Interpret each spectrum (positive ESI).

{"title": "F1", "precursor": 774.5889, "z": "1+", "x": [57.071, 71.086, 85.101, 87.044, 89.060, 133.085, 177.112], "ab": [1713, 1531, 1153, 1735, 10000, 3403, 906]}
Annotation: Tentatively CCCCCCCCCCCCCCCOCCOCCOCCOCCOCCOCCOCCOCCOCCOCCOCCOCCO or a related isomer (C39H80O13, [M+NH4]+). Class: Organooxygen compounds. It comes off at 11.1 min.
Possible structures for C39H80O13 [M+NH4]+ (probability): CCCCCCCCCCCCCCCOCCOCCOCCOCCOCCOCCOCCOCCOCCOCCOCCOCCO, p=57%; other, p=43%
Assigned peaks: 177.112: C8H17O4+; 133.085: C6H13O3+; 89.060: C4H9O2+; 87.044: C4H7O2+; 85.101: C6H13+; 71.086: C5H11+; 57.071: C4H9+

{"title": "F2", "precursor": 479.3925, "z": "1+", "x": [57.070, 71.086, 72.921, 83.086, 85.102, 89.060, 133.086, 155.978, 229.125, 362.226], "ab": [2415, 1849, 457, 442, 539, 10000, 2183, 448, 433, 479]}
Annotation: Tentatively 3,6,9,12,15,18-Hexaoxadotriacontan-1-ol, CCCCCCCCCCCCCCOCCOCCOCCOCCOCCOCCO or a related isomer (C26H54O7, [M+H]+). It comes off at 11.1 min.
Possible structures for C26H54O7 [M+H]+ (probability): 3,6,9,12,15,18-Hexaoxadotriacontan-1-ol, CCCCCCCCCCCCCCOCCOCCOCCOCCOCCOCCO, p=65%; other, p=35%
Assigned peaks: 85.102: C6H13+; 83.086: C6H11+; 71.086: C5H11+; 57.070: C4H9+

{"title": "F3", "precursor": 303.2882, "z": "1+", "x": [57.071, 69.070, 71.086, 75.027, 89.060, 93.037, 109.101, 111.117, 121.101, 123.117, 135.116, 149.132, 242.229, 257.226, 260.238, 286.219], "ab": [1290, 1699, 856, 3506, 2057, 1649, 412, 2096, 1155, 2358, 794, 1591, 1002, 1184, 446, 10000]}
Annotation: Composition C18H39O3+; not identified further. This ion alone may not settle the call. Some main peaks are unassigned, so the spectrum may be mixed. It comes off at 11.4 min.

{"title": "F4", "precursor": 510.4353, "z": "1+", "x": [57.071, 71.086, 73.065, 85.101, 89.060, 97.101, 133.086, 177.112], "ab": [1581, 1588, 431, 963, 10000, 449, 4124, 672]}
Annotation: Tentatively CCCCCCCCCCCCCCCOCCOCCOCCOCCOCCOCCO or a related isomer (C27H56O7, [M+NH4]+). Class: Organooxygen compounds. It comes off at 11.6 min.
Possible structures for C27H56O7 [M+NH4]+ (probability): CCCCCCCCCCCCCCCOCCOCCOCCOCCOCCOCCO, p=65%; other, p=35%
Assigned peaks: 97.101: C7H13+; 85.101: C6H13+; 73.065: C4H9O+; 71.086: C5H11+; 57.071: C4H9+

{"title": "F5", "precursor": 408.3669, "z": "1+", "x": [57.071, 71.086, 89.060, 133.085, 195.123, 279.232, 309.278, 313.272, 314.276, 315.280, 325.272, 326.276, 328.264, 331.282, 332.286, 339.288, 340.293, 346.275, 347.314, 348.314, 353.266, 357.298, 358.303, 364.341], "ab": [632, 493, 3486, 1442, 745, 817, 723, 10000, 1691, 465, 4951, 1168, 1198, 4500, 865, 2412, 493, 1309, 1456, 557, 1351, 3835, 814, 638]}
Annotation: Best ion formula, uncertain: C22H50NO5+. It comes off at 11.3 min.

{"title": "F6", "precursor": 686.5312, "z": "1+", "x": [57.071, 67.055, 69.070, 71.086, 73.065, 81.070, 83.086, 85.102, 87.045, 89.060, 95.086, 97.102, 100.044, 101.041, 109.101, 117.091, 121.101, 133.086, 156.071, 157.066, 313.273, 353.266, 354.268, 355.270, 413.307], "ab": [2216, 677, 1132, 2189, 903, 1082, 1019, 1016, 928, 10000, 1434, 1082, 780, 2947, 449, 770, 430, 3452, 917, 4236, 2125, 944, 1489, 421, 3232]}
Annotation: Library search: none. Formula: undetermined. Low-mass fragments fit 133.086 C6H13O3+, 117.091 C6H13O2+, 97.102 C7H13+, 95.086 C7H11+, 89.060 C4H9O2+, 87.045 C4H7O2+, 85.102 C6H13+, 83.086 C6H11+, 81.070 C6H9+, 73.065 C4H9O+, 71.086 C5H11+, 69.070 C5H9+, 67.055 C5H7+. It comes off at 11.3 min.

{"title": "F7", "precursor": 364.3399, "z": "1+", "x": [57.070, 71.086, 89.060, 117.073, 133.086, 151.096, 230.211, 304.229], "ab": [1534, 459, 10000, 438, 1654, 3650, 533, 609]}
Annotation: Likely formula C20H42O4 ([M+NH4]+, ion C20H46NO4+). It comes off at 11.2 min.
Possible structures for C20H42O4 [M+NH4]+ (probability): 2-[2-(2-tetradecoxyethoxy)ethoxy]ethanol, CCCCCCCCCCCCCCOCCOCCOCCO, p=51%; 2-[2-(2-tetradecan-2-yloxyethoxy)ethoxy]ethanol, CCCCCCCCCCCCC(C)OCCOCCOCCO, p=5%; other, p=44%
Assigned peaks: 151.096: C6H15O4+; 71.086: C5H11+; 57.070: C4H9+

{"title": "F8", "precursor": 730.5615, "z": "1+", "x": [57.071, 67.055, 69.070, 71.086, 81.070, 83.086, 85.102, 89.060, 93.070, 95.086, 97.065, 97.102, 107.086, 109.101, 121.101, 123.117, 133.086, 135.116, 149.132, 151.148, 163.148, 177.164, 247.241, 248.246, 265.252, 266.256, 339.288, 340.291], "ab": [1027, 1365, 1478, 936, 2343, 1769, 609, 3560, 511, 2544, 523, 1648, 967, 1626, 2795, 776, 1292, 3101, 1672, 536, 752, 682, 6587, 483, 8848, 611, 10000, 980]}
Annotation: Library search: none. Formula: undetermined. Low-mass fragments fit 163.148 C12H19+, 151.148 C11H19+, 149.132 C11H17+, 135.116 C10H15+, 133.086 C6H13O3+, 123.117 C9H15+, 121.101 C9H13+, 109.101 C8H13+, 107.086 C8H11+, 97.102 C7H13+, 97.065 C6H9O+, 95.086 C7H11+, 93.070 C7H9+, 89.060 C4H9O2+, 85.102 C6H13+, 83.086 C6H11+, 81.070 C6H9+, 71.086 C5H11+, 69.070 C5H9+, 67.055 C5H7+. It comes off at 11.2 min.

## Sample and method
The study covers: Bacteria, Fungi
Instrument: Q Exactive Plus
Material: building material coupon swab
Setting: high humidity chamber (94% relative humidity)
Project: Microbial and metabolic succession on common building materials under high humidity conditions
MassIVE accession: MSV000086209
